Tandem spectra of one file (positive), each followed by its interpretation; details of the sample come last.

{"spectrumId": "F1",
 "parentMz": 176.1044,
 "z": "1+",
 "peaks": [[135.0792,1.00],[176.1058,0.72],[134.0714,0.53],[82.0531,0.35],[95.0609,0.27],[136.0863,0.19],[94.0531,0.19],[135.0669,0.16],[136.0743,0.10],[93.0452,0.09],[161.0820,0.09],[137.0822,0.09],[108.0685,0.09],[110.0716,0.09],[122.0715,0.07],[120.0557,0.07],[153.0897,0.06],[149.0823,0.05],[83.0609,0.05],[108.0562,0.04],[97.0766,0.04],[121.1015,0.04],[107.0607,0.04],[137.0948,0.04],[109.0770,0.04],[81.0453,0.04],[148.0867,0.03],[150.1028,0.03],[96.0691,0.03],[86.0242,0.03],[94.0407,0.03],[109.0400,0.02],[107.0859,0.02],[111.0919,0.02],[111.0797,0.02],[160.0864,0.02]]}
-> Small ions: 137.0822 C6H9N4+, 136.0863 C7H10N3+, 134.0714 C7H8N3+, 122.0715 C6H8N3+, 120.0557 C6H6N3+. No confident formula. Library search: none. RT = 5.9 min

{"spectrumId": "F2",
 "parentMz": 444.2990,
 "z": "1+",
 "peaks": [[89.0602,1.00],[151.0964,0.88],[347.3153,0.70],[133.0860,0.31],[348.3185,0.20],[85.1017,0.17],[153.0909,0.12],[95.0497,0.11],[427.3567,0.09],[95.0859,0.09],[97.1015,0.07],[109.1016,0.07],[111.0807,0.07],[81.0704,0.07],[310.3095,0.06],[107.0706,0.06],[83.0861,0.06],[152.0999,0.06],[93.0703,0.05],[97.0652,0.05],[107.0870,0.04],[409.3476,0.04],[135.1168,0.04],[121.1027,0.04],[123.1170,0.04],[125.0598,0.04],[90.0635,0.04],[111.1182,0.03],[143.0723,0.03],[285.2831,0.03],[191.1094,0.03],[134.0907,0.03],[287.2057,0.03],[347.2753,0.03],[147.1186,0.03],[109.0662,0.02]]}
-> [M+NH4]+ of C20H42O7S; probably 2-[2-(2-tetradecoxyethoxy)ethoxy]ethyl hydrogen sulfate, CCCCCCCCCCCCCCOCCOCCOCCOS(=O)(=O)O or a near isomer. Class: Organic sulfuric acids and derivatives. RT = 5.9 min.
Chance of each structure for C20H42O7S [M+NH4]+: 2-[2-(2-tetradecoxyethoxy)ethoxy]ethyl hydrogen sulfate, CCCCCCCCCCCCCCOCCOCCOCCOS(=O)(=O)O: 70%; not listed: 30%
Peaks: 347.3153 = C20H43O4+ (loss of H3NO3S); 151.0964 = C6H15O4+; 111.0807 = C7H11O+; 109.1016 = C8H13+; 107.0706 = C4H11O3+; 97.1015 = C7H13+; 97.0652 = C6H9O+; 95.0859 = C7H11+; 95.0497 = C6H7O+; 93.0703 = C7H9+; 89.0602 = C4H9O2+; 85.1017 = C6H13+; 83.0861 = C6H11+; 81.0704 = C6H9+

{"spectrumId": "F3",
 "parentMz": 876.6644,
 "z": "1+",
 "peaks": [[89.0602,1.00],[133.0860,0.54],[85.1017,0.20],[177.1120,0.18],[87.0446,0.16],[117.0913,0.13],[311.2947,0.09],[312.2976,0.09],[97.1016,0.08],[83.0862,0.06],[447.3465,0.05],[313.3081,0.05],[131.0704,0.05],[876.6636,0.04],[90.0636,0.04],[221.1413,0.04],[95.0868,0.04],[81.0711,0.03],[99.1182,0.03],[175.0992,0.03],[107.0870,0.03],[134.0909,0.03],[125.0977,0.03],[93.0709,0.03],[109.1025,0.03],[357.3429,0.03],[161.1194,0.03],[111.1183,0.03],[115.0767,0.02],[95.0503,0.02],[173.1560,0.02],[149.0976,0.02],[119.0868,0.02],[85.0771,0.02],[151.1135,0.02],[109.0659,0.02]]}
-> [M+NH4]+ of C44H90O15; a weak lead is CCCCCCCCCCCCCCCCOCCOCCOCCOCCOCCOCCOCCOCCOCCOCCOCCOCCOCCOCCO or something close to it. Class: Organooxygen compounds. RT = 5.9 min.
Chance of each structure for C44H90O15 [M+NH4]+: CCCCCCCCCCCCCCCCOCCOCCOCCOCCOCCOCCOCCOCCOCCOCCOCCOCCOCCOCCO: 43%; not listed: 57%
Peaks: 876.6636 = C44H94NO15+ (precursor); 447.3465 = C28H47O4+; 311.2947 = C20H39O2+; 177.1120 = C8H17O4+; 131.0704 = C6H11O3+; 117.0913 = C6H13O2+; 97.1016 = C7H13+; 89.0602 = C4H9O2+; 87.0446 = C4H7O2+; 85.1017 = C6H13+; 83.0862 = C6H11+

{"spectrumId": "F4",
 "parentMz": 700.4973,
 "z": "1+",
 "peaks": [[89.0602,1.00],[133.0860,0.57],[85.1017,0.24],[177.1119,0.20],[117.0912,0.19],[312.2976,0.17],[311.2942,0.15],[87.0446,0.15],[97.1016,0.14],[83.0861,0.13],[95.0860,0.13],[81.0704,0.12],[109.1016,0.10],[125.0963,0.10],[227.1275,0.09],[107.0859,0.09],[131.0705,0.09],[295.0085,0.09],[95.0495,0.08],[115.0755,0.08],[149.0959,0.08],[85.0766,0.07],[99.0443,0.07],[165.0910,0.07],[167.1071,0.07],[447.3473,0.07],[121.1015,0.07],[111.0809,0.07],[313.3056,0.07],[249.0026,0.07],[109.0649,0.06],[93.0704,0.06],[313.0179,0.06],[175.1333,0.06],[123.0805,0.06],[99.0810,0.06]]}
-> Best ion formula, uncertain: C38H70NO10+. A better scan would help confirm this. RT = 6.0 min.
Peaks: 447.3473 = C28H47O4+; 311.2942 = C20H39O2+; 227.1275 = C12H19O4+; 175.1333 = C9H19O3+; 167.1071 = C10H15O2+; 165.0910 = C10H13O2+; 131.0705 = C6H11O3+; 117.0912 = C6H13O2+; 115.0755 = C6H11O2+; 111.0809 = C7H11O+; 109.1016 = C8H13+; 109.0649 = C7H9O+; 107.0859 = C8H11+; 99.0810 = C6H11O+; 99.0443 = C5H7O2+; 97.1016 = C7H13+; 95.0860 = C7H11+; 95.0495 = C6H7O+; 93.0704 = C7H9+; 87.0446 = C4H7O2+; 85.1017 = C6H13+; 83.0861 = C6H11+; 81.0704 = C6H9+

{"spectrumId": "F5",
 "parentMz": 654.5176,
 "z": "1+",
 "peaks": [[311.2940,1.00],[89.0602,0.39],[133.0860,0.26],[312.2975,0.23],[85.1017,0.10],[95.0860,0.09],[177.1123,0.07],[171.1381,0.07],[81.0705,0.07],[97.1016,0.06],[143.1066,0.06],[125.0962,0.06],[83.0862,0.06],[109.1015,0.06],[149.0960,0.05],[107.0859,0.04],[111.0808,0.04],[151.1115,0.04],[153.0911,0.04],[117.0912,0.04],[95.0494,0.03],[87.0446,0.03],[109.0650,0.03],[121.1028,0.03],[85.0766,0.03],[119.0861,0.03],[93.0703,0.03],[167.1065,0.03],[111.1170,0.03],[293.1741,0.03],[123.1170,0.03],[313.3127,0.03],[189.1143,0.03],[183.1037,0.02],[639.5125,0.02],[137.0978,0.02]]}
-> [M+NH4]+ of C34H68O10; a weak lead is CCCCCCCCCCCCCCCCCC(=O)OCCOCCOCCOCCOCCOCCOCCOCCO or something close to it. Class: Fatty Acyls. RT = 6.0 min.
Chance of each structure for C34H68O10 [M+NH4]+: CCCCCCCCCCCCCCCCCC(=O)OCCOCCOCCOCCOCCOCCOCCOCCO: 67%; not listed: 33%
Peaks: 311.2940 = C20H39O2+; 171.1381 = C10H19O2+; 143.1066 = C8H15O2+; 109.1015 = C8H13+; 107.0859 = C8H11+; 97.1016 = C7H13+; 95.0860 = C7H11+; 85.1017 = C6H13+; 83.0862 = C6H11+; 81.0705 = C6H9+

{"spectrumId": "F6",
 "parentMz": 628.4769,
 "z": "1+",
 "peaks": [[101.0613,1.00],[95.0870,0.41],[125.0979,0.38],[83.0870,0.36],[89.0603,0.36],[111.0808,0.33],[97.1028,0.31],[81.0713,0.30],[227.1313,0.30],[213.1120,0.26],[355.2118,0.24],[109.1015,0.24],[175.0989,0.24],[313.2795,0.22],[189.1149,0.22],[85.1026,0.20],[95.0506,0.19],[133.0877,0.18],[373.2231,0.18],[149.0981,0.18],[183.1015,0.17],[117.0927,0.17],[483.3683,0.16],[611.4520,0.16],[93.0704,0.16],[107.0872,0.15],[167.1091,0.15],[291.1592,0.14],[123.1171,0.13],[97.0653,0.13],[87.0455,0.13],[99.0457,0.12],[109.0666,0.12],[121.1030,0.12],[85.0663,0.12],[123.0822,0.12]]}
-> Ion formula C35H66NO8+; adduct and structure open. A better scan would help confirm this. RT = 6.0 min

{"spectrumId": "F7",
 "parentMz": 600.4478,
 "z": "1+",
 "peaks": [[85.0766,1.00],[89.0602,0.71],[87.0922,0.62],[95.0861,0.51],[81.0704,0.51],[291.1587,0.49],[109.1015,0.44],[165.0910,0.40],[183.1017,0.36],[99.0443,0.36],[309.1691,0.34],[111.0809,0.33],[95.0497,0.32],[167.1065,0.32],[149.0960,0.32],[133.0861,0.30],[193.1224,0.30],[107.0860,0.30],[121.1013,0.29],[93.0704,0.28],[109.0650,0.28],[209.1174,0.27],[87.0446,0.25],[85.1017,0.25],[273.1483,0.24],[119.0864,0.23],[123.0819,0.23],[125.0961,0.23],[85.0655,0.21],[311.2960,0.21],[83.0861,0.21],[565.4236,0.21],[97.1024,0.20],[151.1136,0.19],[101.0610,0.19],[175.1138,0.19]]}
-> Ion C33H62NO8+, likely [M+NH4]+ of C33H58O8; structure open. RT = 6.0 min.
Peaks: 311.2960 = C20H39O2+; 309.1691 = C17H25O5+; 291.1587 = C17H23O4+; 273.1483 = C17H21O3+; 209.1174 = C12H17O3+; 193.1224 = C12H17O2+; 183.1017 = C10H15O3+; 167.1065 = C10H15O2+; 165.0910 = C10H13O2+; 119.0864 = C9H11+; 111.0809 = C7H11O+; 109.1015 = C8H13+; 109.0650 = C7H9O+; 107.0860 = C8H11+; 99.0443 = C5H7O2+; 95.0861 = C7H11+; 95.0497 = C6H7O+; 93.0704 = C7H9+; 87.0446 = C4H7O2+; 85.1017 = C6H13+; 85.0655 = C5H9O+; 83.0861 = C6H11+; 81.0704 = C6H9+

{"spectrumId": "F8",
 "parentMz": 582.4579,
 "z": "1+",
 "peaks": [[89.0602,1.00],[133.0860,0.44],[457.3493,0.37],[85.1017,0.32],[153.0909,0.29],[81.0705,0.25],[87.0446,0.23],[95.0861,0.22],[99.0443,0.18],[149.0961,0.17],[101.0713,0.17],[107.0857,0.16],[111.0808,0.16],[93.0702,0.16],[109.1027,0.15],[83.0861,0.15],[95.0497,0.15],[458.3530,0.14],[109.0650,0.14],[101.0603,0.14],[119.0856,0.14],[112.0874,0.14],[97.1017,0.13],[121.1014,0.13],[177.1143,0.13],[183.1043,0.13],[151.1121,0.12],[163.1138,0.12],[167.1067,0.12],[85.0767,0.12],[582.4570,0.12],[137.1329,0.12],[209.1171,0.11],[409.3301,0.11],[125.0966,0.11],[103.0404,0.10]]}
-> Ion C30H64NO9+, likely [M+NH4]+ of C30H60O9; structure open. A better scan would help confirm this. RT = 6.0 min.
Chance of each structure for C30H60O9 [M+NH4]+: CCCCCCCCCCCCCCOCCOCCOCCOCCOCCOCCOCCOC(C)=O (in silico): 14%; not listed: 86%
Peaks: 582.4570 = C30H64NO9+ (precursor); 209.1171 = C12H17O3+; 183.1043 = C13H13N+•; 177.1143 = C11H15NO+•; 167.1067 = C10H15O2+; 151.1121 = C10H15O+; 137.1329 = C10H17+; 119.0856 = C9H11+; 111.0808 = C7H11O+; 109.0650 = C7H9O+; 107.0857 = C8H11+; 101.0603 = C5H9O2+; 99.0443 = C5H7O2+; 97.1017 = C7H13+; 95.0861 = C7H11+; 95.0497 = C6H7O+; 93.0702 = C7H9+; 89.0602 = C4H9O2+; 87.0446 = C4H7O2+; 85.1017 = C6H13+; 83.0861 = C6H11+; 81.0705 = C6H9+

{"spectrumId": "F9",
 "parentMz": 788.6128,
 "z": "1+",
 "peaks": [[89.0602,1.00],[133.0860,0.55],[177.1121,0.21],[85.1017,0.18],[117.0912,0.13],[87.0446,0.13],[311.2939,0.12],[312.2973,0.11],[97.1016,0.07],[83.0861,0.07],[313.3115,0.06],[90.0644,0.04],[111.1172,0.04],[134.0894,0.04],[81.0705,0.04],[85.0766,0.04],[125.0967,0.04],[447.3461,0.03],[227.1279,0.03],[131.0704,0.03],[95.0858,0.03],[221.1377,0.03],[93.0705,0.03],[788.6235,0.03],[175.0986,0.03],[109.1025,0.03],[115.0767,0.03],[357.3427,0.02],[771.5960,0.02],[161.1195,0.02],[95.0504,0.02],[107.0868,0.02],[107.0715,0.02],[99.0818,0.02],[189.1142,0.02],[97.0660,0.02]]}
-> [M+NH4]+ of C40H82O13; a weak lead is CCCCCCCCCCCCCCCCOCCOCCOCCOCCOCCOCCOCCOCCOCCOCCOCCOCCO or something close to it. Class: Organooxygen compounds. RT = 6.0 min.
Chance of each structure for C40H82O13 [M+NH4]+: CCCCCCCCCCCCCCCCOCCOCCOCCOCCOCCOCCOCCOCCOCCOCCOCCOCCO: 38%; CCCCCCCCC(CCCCCC)COCCOCCOCCOCCOCCOCCOCCOCCOCCOCCOCCOCCO: 5%; CCCCCCCCCCCCC(CC)COCCOCCOCCOCCOCCOCCOCCOCCOCCOCCOCCOCCO: 4%; not listed: 53%
Peaks: 313.3115 = C20H41O2+; 311.2939 = C20H39O2+; 177.1121 = C8H17O4+; 117.0912 = C6H13O2+; 111.1172 = C8H15+; 97.1016 = C7H13+; 89.0602 = C4H9O2+; 87.0446 = C4H7O2+; 85.1017 = C6H13+; 83.0861 = C6H11+; 81.0705 = C6H9+

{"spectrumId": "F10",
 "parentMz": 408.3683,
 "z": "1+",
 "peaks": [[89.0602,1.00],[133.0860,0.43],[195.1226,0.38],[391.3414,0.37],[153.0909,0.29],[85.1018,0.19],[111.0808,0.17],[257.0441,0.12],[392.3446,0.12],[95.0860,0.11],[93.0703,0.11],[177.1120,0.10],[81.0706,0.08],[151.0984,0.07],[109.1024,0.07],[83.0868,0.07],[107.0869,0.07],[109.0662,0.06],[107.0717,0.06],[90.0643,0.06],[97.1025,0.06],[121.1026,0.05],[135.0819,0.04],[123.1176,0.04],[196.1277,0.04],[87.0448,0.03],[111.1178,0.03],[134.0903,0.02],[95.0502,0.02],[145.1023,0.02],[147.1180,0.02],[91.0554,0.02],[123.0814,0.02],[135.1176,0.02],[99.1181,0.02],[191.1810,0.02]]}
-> [M+NH4]+ of C22H46O5; a weak lead is 2-[2-[2-(2-tetradecoxyethoxy)ethoxy]ethoxy]ethanol, CCCCCCCCCCCCCCOCCOCCOCCOCCO or something close to it. Class: Organooxygen compounds. RT = 6.0 min.
Chance of each structure for C22H46O5 [M+NH4]+: 2-[2-[2-(2-tetradecoxyethoxy)ethoxy]ethoxy]ethanol, CCCCCCCCCCCCCCOCCOCCOCCOCCO: 67%; not listed: 33%
Peaks: 391.3414 = C22H47O5+ (loss of NH3); 195.1226 = C8H19O5+; 123.1176 = C9H15+; 111.0808 = C7H11O+; 95.0860 = C7H11+; 93.0703 = C7H9+; 85.1018 = C6H13+; 81.0706 = C6H9+

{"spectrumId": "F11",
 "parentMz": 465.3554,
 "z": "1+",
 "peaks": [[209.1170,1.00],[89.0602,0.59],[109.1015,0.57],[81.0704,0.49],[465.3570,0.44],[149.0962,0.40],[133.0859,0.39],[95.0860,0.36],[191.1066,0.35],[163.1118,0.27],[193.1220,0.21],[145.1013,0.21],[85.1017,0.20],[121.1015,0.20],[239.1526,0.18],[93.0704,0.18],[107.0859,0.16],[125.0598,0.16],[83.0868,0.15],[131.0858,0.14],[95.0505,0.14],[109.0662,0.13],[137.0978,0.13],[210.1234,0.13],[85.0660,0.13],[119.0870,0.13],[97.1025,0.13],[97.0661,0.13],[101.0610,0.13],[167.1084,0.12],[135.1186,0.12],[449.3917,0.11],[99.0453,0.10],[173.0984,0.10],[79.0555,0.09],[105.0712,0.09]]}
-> Small ions: 163.1118 C11H15O+, 145.1013 C11H13+, 131.0858 C10H11+, 125.0598 C7H9O2+, 109.1015 C8H13+, 107.0859 C8H11+, 95.0860 C7H11+, 93.0704 C7H9+, 89.0602 C4H9O2+, 85.1017 C6H13+, 81.0704 C6H9+. No confident formula. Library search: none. RT = 6.0 min

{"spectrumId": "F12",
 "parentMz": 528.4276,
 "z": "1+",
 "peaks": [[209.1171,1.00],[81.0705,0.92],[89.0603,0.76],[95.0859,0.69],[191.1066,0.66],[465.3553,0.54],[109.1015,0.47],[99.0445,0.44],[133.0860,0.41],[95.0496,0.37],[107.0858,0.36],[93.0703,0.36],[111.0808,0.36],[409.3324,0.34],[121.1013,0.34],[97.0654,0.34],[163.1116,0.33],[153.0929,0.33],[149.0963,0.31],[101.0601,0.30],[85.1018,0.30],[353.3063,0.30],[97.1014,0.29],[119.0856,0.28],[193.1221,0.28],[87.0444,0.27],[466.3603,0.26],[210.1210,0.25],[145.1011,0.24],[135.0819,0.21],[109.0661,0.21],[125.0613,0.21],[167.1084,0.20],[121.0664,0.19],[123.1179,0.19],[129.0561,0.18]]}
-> Ion C30H58NO6+, likely [M+NH4]+ of C30H54O6; structure open. A better scan would help confirm this. RT = 6.0 min.
Peaks: 409.3324 = C25H45O4+; 353.3063 = C22H41O3+; 209.1171 = C12H17O3+; 193.1221 = C12H17O2+; 191.1066 = C12H15O2+; 163.1116 = C11H15O+; 145.1011 = C11H13+; 119.0856 = C9H11+; 111.0808 = C7H11O+; 109.1015 = C8H13+; 107.0858 = C8H11+; 101.0601 = C5H9O2+; 99.0445 = C5H7O2+; 97.1014 = C7H13+; 97.0654 = C6H9O+; 95.0859 = C7H11+; 95.0496 = C6H7O+; 93.0703 = C7H9+; 87.0444 = C4H7O2+; 85.1018 = C6H13+; 81.0705 = C6H9+

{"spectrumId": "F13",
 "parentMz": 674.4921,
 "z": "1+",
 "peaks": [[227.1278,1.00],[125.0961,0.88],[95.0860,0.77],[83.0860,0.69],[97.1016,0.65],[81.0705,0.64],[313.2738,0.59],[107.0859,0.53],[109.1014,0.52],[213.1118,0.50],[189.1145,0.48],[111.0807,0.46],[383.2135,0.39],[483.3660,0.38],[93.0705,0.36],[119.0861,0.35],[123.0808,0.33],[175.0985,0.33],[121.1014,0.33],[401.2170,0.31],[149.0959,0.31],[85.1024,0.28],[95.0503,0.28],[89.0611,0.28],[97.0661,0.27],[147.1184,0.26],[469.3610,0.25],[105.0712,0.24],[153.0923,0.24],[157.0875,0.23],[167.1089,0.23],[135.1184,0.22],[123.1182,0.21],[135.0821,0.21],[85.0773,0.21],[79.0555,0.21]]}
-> Small ions: 119.0861 C9H11+, 111.0807 C7H11O+, 109.1014 C8H13+, 107.0859 C8H11+, 97.1016 C7H13+, 95.0860 C7H11+, 93.0705 C7H9+, 83.0860 C6H11+, 81.0705 C6H9+. Candidate ion formulas, none certain: C33H69N3NaO9+ (96% of fragment height). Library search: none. RT = 6.0 min

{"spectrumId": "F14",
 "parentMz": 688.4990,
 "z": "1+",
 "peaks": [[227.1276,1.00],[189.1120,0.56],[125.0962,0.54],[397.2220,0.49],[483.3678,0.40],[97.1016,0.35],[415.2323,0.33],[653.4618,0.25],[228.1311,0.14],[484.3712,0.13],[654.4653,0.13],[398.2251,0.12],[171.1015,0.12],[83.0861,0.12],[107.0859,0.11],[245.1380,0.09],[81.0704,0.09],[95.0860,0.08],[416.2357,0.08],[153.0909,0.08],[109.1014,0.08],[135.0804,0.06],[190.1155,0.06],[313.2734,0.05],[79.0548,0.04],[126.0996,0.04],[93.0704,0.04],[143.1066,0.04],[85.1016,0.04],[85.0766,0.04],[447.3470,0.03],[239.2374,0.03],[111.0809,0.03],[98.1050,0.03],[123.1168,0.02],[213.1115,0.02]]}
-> Best ion formula, uncertain: C37H70NO10+. RT = 6.0 min.
Peaks: 653.4618 = C37H65O9+ (loss of H2O + NH3); 483.3678 = C28H51O6+; 415.2323 = C21H35O8+; 313.2734 = C19H37O3+; 245.1380 = C12H21O5+; 227.1276 = C12H19O4+; 189.1120 = C9H17O4+; 171.1015 = C9H15O3+; 109.1014 = C8H13+; 107.0859 = C8H11+; 97.1016 = C7H13+; 95.0860 = C7H11+; 83.0861 = C6H11+; 81.0704 = C6H9+; 79.0548 = C6H7+

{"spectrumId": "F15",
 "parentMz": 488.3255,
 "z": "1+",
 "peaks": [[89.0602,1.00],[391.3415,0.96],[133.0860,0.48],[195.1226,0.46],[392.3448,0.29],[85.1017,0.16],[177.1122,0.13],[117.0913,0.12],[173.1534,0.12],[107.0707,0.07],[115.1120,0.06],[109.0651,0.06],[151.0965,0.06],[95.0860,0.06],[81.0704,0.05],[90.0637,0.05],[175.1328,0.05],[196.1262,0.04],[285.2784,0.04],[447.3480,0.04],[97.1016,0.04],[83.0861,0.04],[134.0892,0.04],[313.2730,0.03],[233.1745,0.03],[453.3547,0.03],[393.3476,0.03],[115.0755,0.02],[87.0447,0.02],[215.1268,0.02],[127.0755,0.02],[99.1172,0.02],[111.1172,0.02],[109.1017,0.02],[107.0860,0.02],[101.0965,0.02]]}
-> [M+NH4]+ of C22H46O8S; probably CCCCCCCCCCCCCCOCCOCCOCCOCCOS(=O)(=O)O or a near isomer. Class: Organic sulfuric acids and derivatives. RT = 6.0 min.
Chance of each structure for C22H46O8S [M+NH4]+: CCCCCCCCCCCCCCOCCOCCOCCOCCOS(=O)(=O)O: 72%; not listed: 28%
Peaks: 391.3415 = C22H47O5+ (loss of H3NO3S); 285.2784 = C18H37O2+; 195.1226 = C8H19O5+; 177.1122 = C8H17O4+; 175.1328 = C9H19O3+; 173.1534 = C10H21O2+; 151.0965 = C6H15O4+; 117.0913 = C6H13O2+; 115.1120 = C7H15O+; 109.0651 = C7H9O+; 107.0707 = C4H11O3+; 95.0860 = C7H11+; 89.0602 = C4H9O2+; 85.1017 = C6H13+; 81.0704 = C6H9+

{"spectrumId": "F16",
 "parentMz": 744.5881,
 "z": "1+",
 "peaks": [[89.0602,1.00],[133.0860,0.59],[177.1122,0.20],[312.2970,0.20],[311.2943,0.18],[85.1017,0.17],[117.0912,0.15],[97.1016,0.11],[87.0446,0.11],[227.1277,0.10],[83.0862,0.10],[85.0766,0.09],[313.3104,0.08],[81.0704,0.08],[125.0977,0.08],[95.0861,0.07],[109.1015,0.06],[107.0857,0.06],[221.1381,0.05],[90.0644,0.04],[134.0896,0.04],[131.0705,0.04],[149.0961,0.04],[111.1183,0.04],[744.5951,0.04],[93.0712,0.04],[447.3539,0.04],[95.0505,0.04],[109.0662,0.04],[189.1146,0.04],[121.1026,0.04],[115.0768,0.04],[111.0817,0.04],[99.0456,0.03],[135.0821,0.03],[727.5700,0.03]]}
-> Small ions: 117.0912 C6H13O2+, 109.1015 C8H13+, 107.0857 C8H11+, 97.1016 C7H13+, 95.0861 C7H11+, 89.0602 C4H9O2+, 87.0446 C4H7O2+, 85.1017 C6H13+, 85.0766 C4H9N2+, 83.0862 C6H11+, 81.0704 C6H9+. No confident formula. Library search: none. RT = 6.0 min

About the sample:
Listed for the study as a whole: Homo sapiens, environmental samples
MS platform: Orbitrap (Q-Exactive)
Preparation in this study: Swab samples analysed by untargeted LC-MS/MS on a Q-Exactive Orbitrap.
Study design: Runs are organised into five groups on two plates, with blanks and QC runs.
Material: swab
